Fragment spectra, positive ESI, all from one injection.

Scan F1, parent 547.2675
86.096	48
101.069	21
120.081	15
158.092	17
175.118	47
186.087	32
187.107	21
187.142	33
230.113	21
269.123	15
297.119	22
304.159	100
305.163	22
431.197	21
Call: By mass alone: 101.069 C4H9N2O+, 86.096 C5H12N+. No confident formula. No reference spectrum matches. Elutes at 2.8 min.

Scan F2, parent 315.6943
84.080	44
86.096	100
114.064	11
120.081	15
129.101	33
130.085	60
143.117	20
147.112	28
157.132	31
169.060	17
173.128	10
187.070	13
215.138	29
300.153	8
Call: By mass alone: 86.096 C5H12N+, 84.080 C5H10N+. No confident formula. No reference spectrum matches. Elutes at 2.8 min.

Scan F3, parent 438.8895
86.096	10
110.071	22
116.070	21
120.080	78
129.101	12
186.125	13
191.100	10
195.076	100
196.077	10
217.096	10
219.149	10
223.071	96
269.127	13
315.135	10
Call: By mass alone: 120.080 C8H10N+, 116.070 C5H10NO2+, 86.096 C5H12N+. No confident formula. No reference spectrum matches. Elutes at 2.9 min.

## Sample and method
Source: Acinonyx jubatus
Acquired on: maXis
Material: feces
Time: DAY 46
Method: C18 positive ESI maXis
Health: healthy
Data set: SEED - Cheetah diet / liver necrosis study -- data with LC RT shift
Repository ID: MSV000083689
